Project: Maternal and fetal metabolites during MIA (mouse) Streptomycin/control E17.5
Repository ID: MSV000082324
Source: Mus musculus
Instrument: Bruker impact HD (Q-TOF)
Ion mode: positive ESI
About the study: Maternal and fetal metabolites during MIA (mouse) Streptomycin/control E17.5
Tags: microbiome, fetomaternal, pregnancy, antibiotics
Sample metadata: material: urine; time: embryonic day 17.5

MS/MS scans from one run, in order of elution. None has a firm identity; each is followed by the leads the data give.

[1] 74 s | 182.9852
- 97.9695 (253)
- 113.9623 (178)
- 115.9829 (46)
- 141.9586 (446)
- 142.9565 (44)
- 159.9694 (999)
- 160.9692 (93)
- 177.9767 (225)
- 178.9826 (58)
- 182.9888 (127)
Likely inorganic or metal-containing ion.

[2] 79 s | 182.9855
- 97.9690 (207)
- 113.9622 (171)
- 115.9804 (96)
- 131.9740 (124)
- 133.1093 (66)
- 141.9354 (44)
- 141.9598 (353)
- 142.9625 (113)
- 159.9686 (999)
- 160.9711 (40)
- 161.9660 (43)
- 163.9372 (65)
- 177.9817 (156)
Likely inorganic or metal-containing ion.

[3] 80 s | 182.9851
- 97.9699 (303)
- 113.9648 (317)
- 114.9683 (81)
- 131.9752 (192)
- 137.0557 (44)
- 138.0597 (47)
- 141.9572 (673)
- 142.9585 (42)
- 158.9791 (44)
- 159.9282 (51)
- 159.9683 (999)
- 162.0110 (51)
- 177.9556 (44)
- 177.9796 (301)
Likely inorganic or metal-containing ion.

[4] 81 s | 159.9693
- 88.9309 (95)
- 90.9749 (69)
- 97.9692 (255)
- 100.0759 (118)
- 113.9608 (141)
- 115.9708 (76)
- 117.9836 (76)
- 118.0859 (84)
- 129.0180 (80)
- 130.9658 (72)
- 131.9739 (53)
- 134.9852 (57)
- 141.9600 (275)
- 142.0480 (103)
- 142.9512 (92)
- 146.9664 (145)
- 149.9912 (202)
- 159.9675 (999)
Losses from the precursor: H2O to 141.9600, CO to 131.9739.

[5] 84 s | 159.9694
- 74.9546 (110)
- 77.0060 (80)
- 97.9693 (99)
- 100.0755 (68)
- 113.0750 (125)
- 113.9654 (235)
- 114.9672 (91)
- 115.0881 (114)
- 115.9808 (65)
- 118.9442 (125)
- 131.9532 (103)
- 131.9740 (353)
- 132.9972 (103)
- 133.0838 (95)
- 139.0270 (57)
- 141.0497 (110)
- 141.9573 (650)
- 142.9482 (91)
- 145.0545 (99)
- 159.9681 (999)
Losses from the precursor: CO to 131.9740.

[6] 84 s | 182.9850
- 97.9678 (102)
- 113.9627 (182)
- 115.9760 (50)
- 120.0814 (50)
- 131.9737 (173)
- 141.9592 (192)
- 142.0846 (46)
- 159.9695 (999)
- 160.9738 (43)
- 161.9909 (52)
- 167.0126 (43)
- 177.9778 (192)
Likely inorganic or metal-containing ion.

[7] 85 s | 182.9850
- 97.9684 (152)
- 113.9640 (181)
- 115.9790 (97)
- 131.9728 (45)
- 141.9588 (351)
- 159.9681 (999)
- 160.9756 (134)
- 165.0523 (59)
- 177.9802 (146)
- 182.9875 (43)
Likely inorganic or metal-containing ion.

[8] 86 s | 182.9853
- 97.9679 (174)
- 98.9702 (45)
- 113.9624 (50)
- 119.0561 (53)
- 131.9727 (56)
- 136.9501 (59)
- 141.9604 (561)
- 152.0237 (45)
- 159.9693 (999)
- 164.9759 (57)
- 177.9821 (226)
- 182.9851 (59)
Likely inorganic or metal-containing ion.

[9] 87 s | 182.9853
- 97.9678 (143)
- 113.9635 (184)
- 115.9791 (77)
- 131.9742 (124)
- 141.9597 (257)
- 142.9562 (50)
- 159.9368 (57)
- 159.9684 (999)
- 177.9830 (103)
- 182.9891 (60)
Likely inorganic or metal-containing ion.

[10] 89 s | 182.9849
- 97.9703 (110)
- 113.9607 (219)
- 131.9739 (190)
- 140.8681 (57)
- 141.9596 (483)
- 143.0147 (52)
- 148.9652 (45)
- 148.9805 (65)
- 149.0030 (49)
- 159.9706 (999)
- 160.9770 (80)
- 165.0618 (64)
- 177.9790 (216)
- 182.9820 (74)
Likely inorganic or metal-containing ion.

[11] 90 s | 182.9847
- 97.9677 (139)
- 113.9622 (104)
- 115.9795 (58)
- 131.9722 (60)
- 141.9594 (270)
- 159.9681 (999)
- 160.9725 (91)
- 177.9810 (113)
Likely inorganic or metal-containing ion.

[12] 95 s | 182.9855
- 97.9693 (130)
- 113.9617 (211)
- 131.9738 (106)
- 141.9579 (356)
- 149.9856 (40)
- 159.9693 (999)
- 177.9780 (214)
Likely inorganic or metal-containing ion.

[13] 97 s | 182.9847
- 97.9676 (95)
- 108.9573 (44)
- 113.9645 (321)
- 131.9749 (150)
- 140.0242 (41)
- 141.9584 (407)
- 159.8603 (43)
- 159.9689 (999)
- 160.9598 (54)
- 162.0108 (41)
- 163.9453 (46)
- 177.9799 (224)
Likely inorganic or metal-containing ion.

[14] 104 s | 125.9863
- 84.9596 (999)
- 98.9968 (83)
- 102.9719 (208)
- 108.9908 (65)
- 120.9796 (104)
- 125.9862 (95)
Likely calcium adduct ion: CaC3H4NO2+.

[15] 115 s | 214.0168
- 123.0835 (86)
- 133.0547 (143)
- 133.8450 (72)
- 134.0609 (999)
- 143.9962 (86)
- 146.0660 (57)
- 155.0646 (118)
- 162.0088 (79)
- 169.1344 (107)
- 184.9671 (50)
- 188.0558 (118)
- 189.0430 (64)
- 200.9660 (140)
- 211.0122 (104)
Ion C8H8NO4S+, likely [M+H]+ of C8H7NO4S; structure open.
Candidates for C8H7NO4S [M+H]+, with the chance of each: Indoxyl sulfate, O=S(=O)(O)Oc1c[nH]c2ccccc12 0.43 | 3-oxo-1,2-dihydroindole-5-sulfonic acid, O=C1CNc2ccc(S(=O)(=O)O)cc21 0.07 | 1-oxo-2,3-dihydroisoindole-5-sulfonic acid, O=C1NCc2cc(S(=O)(=O)O)ccc21 0.04 | other 0.46
Peak formulas, by exact mass: 134.0609 C8H8NO+

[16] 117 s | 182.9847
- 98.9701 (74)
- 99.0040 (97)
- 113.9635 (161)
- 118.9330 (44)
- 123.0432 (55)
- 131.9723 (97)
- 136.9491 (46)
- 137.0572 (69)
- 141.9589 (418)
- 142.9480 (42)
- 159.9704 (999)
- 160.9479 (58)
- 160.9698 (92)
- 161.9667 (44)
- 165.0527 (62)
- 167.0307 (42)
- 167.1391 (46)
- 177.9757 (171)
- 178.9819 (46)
Likely inorganic or metal-containing ion.
